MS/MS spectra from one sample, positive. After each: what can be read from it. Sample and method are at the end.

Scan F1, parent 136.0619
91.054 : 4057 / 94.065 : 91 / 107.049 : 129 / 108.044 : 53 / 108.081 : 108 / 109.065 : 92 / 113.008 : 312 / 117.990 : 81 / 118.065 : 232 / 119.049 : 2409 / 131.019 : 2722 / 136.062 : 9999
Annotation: The ion is C5H6N5+. RT = 0.4 min

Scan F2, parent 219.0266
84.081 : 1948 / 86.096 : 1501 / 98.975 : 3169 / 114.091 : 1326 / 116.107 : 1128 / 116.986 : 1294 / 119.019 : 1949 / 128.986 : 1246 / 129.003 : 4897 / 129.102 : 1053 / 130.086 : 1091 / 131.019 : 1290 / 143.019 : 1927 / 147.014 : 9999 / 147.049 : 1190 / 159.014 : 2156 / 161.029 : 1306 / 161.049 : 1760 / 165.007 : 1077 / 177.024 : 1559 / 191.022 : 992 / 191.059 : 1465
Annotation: No formula scored well. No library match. RT = 0.3 min

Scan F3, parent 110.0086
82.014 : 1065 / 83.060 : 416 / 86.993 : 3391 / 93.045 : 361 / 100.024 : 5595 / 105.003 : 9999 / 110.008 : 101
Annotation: Probably not a sample metabolite as such: magnesium adduct ion, MgC3H4NO2+. (p = 0.96). RT = 0.3 min

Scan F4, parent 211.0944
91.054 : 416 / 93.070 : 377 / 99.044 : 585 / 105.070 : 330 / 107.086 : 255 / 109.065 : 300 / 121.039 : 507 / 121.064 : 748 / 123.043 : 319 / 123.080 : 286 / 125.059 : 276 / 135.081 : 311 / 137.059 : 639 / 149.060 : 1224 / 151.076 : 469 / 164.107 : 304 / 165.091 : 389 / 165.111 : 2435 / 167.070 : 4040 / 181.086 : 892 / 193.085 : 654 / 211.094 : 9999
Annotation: Best ion formula, uncertain: C9H16NaO4+. A better scan would help confirm this. RT = 0.6 min

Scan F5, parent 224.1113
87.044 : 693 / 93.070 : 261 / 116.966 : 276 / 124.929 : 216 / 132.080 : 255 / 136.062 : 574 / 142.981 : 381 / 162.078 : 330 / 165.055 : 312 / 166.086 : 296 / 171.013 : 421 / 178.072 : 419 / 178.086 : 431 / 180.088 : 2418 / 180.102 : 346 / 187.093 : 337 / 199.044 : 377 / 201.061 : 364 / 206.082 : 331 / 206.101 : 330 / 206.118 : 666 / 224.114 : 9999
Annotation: C9H14N5O2+; most likely C9H13N5O2 as [M+H]+. No structure assigned. RT = 0.5 min

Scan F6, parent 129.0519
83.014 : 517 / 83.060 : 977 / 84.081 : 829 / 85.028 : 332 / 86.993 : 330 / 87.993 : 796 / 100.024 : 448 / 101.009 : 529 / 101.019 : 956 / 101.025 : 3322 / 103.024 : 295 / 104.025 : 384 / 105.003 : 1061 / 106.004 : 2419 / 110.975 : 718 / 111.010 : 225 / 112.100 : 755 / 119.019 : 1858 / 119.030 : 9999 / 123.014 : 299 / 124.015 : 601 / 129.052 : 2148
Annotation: Low-mass fragments fit 83.060 C4H7N2+. No formula scored well. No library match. RT = 0.3 min

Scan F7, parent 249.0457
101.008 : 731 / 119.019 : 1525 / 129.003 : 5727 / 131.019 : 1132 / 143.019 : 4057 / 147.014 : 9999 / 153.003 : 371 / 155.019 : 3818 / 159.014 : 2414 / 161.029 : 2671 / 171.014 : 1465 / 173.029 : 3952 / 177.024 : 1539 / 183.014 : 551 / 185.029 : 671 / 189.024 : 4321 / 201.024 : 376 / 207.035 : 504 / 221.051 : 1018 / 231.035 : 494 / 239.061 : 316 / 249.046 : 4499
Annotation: Mass differences fit CO to 221.051, C2H4O2 to 189.024. No formula scored well. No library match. RT = 0.3 min

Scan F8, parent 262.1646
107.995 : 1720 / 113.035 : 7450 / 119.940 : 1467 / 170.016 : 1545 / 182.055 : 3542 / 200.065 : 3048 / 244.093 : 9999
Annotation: Best ion formula, uncertain: C12H24NO5+. A better scan would help confirm this. RT = 0.6 min

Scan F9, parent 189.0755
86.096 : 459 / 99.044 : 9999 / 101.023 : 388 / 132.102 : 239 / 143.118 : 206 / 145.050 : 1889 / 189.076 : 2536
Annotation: Best ion formula, uncertain: C8H13O5+. (p = 0.76). RT = 0.6 min.
Chance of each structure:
  1,4,7-trioxacycloundecane-8,11-dione, O=C1CCC(=O)OCCOCCO1 as [M+H]+, p=30%
  bis(2-hydroxyethyl) butanedioate, O=C(CCC(=O)OCCO)OCCO as [M+H-H2O]+, p=9%
  none of these, p=61%
Assigned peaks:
  189.076 = C8H13O5+ precursor
  145.050 = C6H9O4+
  99.044 = C5H7O2+

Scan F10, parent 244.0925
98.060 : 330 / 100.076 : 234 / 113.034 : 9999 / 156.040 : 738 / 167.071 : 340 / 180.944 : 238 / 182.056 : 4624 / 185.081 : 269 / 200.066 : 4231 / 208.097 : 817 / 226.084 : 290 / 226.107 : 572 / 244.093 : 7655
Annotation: Best ion formula, uncertain: C9H14N3O5+. A better scan would help confirm this. (p = 0.75). RT = 0.5 min.
Assigned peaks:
  244.093 = C9H14N3O5+ precursor
  200.066 = C7H10N3O4+
  182.056 = C7H8N3O3+
  156.040 = C5H6N3O3+
  113.034 = C4H5N2O2+

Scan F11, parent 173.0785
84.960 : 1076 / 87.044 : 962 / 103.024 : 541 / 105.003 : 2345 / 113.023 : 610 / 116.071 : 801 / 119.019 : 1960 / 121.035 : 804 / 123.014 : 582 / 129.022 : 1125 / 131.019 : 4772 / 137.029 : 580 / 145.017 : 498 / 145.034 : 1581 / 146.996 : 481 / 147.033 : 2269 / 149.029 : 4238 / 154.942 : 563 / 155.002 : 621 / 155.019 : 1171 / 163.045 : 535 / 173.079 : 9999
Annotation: The ion is C6H14NaO4+. Another ion of the same compound would help confirm this. Some main peaks are unassigned, so the spectrum may be mixed. RT = 0.4 min

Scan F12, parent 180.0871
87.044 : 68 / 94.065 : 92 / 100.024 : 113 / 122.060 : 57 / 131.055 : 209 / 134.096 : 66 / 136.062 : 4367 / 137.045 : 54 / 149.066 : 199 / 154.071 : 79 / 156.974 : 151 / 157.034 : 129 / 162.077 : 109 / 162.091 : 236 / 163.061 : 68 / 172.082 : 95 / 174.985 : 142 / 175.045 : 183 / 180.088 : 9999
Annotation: Best ion formula, uncertain: C7H10N5O+. (p = 0.61). RT = 0.4 min.
Chance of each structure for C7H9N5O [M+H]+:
  2-(6-aminopurin-9-yl)ethanol, Nc1ncnc2c1ncn2CCO, p=29%
  2-(6-imino-7H-purin-1-yl)ethanol, N=c1c2[nH]cnc2ncn1CCO, p=11%
  none of these, p=60%
Assigned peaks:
  180.088 = C7H10N5O+ precursor
  136.062 = C5H6N5+

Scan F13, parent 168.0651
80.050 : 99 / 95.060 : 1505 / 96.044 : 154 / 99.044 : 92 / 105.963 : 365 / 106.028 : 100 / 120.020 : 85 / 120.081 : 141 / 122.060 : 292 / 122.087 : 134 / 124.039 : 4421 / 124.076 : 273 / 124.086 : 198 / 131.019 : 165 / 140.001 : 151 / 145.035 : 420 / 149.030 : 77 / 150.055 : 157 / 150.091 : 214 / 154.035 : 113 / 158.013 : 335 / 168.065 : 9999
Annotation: The ion is C8H10NO3+. A better scan would help confirm this. (p = 0.97). RT = 0.4 min.
Chance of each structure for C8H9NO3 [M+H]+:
  3-Carboxylato-1-(2-hydroxyethyl)pyridinium, O=C([O-])c1ccc[n+](CCO)c1, p=6%
  2-hydroxyethyl pyridine-3-carboxylate, O=C(OCCO)c1cccnc1, p=4%
  none of these, p=90%
Assigned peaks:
  168.065 = C8H10NO3+ precursor
  124.076 = C7H10NO+
  124.039 = C6H6NO2+
  122.060 = C7H8NO+

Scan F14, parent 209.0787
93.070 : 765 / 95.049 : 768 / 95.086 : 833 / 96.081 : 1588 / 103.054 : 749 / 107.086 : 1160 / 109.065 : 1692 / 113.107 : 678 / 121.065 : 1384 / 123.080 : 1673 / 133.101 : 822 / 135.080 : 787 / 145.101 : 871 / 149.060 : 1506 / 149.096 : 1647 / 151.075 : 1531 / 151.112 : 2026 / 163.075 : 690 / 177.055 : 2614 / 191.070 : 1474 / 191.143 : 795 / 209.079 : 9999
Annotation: The ion is C9H14NaO4+. Another ion of the same compound would help confirm this. RT = 0.8 min

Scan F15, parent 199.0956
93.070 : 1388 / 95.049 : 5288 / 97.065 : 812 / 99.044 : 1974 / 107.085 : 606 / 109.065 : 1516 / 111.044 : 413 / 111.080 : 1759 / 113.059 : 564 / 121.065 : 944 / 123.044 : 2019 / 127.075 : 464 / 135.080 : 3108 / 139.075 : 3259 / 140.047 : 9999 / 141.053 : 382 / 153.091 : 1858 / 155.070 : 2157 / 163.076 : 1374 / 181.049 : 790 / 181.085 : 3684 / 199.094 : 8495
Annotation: Mass differences fit H2O to 181.085, CH2O2 to 153.091, C2H4O2 to 139.075, CH2O2 + H2O to 135.080. Low-mass fragments fit 155.070 C8H11O3+, 153.091 C9H13O2+, 135.080 C9H11O+, 123.044 C7H7O2+, 121.065 C8H9O+, 113.059 C6H9O2+, 111.080 C7H11O+, 109.065 C7H9O+, 107.085 C8H11+, 99.044 C5H7O2+, 97.065 C6H9O+, 95.049 C6H7O+, 93.070 C7H9+. No formula scored well. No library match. RT = 0.6 min

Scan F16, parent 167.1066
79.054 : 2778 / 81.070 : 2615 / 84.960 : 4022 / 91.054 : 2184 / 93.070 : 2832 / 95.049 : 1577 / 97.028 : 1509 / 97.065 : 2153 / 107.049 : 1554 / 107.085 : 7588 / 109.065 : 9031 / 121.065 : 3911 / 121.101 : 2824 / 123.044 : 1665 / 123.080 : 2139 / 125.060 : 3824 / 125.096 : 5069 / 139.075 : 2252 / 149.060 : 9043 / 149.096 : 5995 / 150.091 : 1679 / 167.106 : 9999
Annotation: The ion is C10H15O2+. (p = 1.00). RT = 0.8 min.
Assigned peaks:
  167.106 = C10H15O2+ precursor
  149.096 = C10H13O+
  139.075 = C8H11O2+
  125.096 = C8H13O+
  125.060 = C7H9O2+
  123.080 = C8H11O+
  123.044 = C7H7O2+
  121.101 = C9H13+
  121.065 = C8H9O+
  109.065 = C7H9O+
  107.085 = C8H11+
  107.049 = C7H7O+
  97.065 = C6H9O+
  97.028 = C5H5O2+
  95.049 = C6H7O+
  93.070 = C7H9+
  91.054 = C7H7+
  81.070 = C6H9+
  79.054 = C6H7+

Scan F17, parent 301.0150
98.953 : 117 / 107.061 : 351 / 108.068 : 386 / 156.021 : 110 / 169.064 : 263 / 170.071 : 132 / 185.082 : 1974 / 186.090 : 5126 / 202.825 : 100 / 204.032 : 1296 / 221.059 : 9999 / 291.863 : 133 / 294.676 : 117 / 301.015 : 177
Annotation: Mass differences fit SO3 to 221.059. Candidate ion formulas, none certain: C10H10ClN4O3S+ (81% of fragment height). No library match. RT = 0.6 min

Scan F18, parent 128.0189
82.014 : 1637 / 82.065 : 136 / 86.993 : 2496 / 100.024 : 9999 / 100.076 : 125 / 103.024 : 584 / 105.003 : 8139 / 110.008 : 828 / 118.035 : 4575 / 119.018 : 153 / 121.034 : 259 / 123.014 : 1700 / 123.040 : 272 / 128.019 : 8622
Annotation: Probably not a sample metabolite as such: magnesium adduct ion, MgC3H6NO3+. (p = 0.73). RT = 0.4 min

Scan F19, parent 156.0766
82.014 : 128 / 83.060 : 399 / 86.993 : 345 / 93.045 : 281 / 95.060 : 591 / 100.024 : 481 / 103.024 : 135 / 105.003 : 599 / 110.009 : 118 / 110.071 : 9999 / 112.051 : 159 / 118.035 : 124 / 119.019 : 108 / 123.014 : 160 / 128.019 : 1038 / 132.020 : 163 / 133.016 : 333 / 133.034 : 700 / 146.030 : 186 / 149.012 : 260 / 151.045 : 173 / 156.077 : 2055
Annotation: [M+H]+ of C6H9N3O2; best candidate, uncertain: histidine, NC(Cc1c[nH]cn1)C(=O)O. Likely class: Carboxylic acids and derivatives. A better scan would help confirm this. (p = 0.58). RT = 0.4 min.
Chance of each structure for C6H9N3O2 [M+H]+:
  histidine, NC(Cc1c[nH]cn1)C(=O)O, p=58%
  none of these, p=42%
Assigned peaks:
  156.077 = C6H10N3O2+ precursor
  110.071 = C5H8N3+
  95.060 = C5H7N2+

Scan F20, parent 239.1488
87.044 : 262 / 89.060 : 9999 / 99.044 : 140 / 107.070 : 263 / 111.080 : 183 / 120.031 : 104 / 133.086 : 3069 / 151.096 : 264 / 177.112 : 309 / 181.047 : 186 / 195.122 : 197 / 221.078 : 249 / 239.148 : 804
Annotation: [M+H]+ of C10H22O6, probably pentaethylene glycol, OCCOCCOCCOCCOCCO. Likely class: Organooxygen compounds. (p = 0.90). RT = 0.6 min.
Chance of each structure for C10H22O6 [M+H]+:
  pentaethylene glycol, OCCOCCOCCOCCOCCO, p=90%
  none of these, p=10%
Assigned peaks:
  239.148 = C10H23O6+ precursor
  133.086 = C6H13O3+ (piece *CCOCCOCCO)
  89.060 = C4H9O2+ (piece *CCOCCO)

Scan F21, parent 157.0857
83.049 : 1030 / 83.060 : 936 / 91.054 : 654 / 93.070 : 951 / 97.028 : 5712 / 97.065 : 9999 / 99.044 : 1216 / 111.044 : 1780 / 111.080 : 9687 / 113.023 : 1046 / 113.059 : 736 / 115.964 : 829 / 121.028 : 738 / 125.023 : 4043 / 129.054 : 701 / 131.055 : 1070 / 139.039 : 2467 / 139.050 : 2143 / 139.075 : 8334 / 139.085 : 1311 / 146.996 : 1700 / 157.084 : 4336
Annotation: C8H13O3+; most likely C8H12O3 as [M+H]+. No structure assigned. (p = 0.80). RT = 0.5 min.
Assigned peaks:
  157.084 = C8H13O3+ precursor
  139.075 = C8H11O2+
  129.054 = C6H9O3+
  113.059 = C6H9O2+
  113.023 = C5H5O3+
  111.080 = C7H11O+
  111.044 = C6H7O2+
  99.044 = C5H7O2+
  97.065 = C6H9O+
  97.028 = C5H5O2+
  93.070 = C7H9+
  91.054 = C7H7+
  83.049 = C5H7O+

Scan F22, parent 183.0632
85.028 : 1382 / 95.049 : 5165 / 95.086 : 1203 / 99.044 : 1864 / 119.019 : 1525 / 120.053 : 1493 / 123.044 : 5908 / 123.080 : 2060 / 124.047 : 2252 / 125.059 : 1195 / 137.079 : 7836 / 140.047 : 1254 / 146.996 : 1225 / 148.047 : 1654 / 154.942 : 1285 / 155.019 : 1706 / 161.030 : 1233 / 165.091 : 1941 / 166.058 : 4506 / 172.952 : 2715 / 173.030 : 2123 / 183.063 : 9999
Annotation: Low-mass fragments fit 125.059 C7H9O2+, 123.080 C8H11O+, 123.044 C7H7O2+, 99.044 C5H7O2+, 95.086 C7H11+, 95.049 C6H7O+, 85.028 C4H5O2+. No formula scored well. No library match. RT = 0.4 min

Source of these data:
Organism listed for the study: Homo sapiens
MS platform: Q Exactive
Setting: house
Material: surface swab
Extract: ethanol
Study: Homechem LCMS data
MassIVE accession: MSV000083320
